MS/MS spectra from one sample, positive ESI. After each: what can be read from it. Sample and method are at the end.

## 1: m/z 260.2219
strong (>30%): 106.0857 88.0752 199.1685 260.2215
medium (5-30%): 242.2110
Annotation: Likely N,N-bis(2-hydroxyethyl)decanamide, CCCCCCCCCC(=O)N(CCO)CCO (C14H29NO3, [M+H]+). Class: Fatty Acyls. Observed at 7.3 min.
Possible structures for C14H29NO3 [M+H]+ (probability): 0.77 N,N-bis(2-hydroxyethyl)decanamide, CCCCCCCCCC(=O)N(CCO)CCO | 0.23 other
Peaks: 260.2215 = C14H30NO3+ precursor | 242.2110 = C14H28NO2+ (H2O lost) | 199.1685 = C12H23O2+ (C2H7NO lost) | 106.0857 = C4H12NO2+ from *N(CCO)CCO | 88.0752 = C4H10NO+

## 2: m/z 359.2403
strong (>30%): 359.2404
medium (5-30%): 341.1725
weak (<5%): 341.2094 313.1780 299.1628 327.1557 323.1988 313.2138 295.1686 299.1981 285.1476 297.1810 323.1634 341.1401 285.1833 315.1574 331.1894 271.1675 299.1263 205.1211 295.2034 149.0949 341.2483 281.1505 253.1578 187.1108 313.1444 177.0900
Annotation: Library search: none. Formula: undetermined. Small ions: 149.0949 C10H13O+. Observed at 7.4 min.

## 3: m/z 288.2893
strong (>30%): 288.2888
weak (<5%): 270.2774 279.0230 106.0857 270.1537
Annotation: Ion C17H38NO2+, likely [M+H]+ of C17H37NO2; structure open. Observed at 8.0 min.
Possible structures for C17H34O2 [M+NH4]+ (probability): 0.10 Methyl hexadecanoate, CCCCCCCCCCCCCCCC(=O)OC | 0.90 other
Peaks: 288.2888 = C17H38NO2+ precursor | 270.2774 = C17H36NO+ (H2O lost) | 106.0857 = C4H12NO2+

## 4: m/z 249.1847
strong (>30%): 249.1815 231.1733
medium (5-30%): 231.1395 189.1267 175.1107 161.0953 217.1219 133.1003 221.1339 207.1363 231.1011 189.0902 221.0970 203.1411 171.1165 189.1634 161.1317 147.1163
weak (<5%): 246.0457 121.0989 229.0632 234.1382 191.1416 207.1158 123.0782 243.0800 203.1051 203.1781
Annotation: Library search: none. Ranked ion formulas (unconfirmed): C16H25O2+, score 0.95. Top candidate: [M+H]+ of C16H24O2. If C16H25O2+: fragments: 231.1733 C16H23O+, 207.1363 C13H19O2+, 203.1781 C15H23+, 191.1416 C13H19O+, 189.1634 C14H21+, 189.1267 C13H17O+, 175.1107 C12H15O+, 171.1165 C13H15+, 161.1317 C12H17+, 161.0953 C11H13O+, 147.1163 C11H15+, 133.1003 C10H13+. Mass differences fit H2O to 231.1733. Observed at 8.0 min.

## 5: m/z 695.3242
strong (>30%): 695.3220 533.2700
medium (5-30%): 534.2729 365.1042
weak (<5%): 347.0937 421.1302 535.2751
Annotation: Tentative composition C33H52NaO14+. Observed at 8.0 min.
Peaks: 695.3220 = C33H52NaO14+ precursor | 533.2700 = C27H42NaO9+ | 421.1302 = C15H26NaO12+ | 365.1042 = C12H22NaO11+ | 347.0937 = C12H20NaO10+

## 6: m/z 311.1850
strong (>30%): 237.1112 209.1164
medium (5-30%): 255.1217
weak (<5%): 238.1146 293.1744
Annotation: Ion C17H27O5+, likely [M+H]+ of C17H26O5; structure open. Observed at 8.0 min.
Peaks: 255.1217 = C13H19O5+ (C4H8 lost) | 237.1112 = C13H17O4+ (C4H10O lost) | 209.1164 = C12H17O3+

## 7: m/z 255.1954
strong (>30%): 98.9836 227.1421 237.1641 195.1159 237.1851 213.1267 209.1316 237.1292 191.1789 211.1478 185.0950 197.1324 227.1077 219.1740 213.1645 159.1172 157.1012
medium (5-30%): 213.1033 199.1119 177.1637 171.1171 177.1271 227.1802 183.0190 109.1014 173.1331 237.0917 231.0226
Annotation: Tentative composition C15H27O3+. Observed at 8.1 min.

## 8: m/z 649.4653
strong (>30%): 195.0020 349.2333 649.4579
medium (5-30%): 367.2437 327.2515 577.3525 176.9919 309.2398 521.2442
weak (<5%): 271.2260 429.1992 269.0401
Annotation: Tentative composition C36H66NaO8+. Another ion of the same compound would help confirm this. Observed at 8.2 min.

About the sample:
Source given for the study: environmental samples
Acquired on: LTQ Orbitrap Elite
This injection: material: seawater or river water; latitude and longitude as deposited: 32.54 N, 117.13 W; setting: surf zone; site: Border Field; method: LC-MS/MS positive mode, LTQ Orbitrap Elite; extract: PPL solid-phase extraction
Title: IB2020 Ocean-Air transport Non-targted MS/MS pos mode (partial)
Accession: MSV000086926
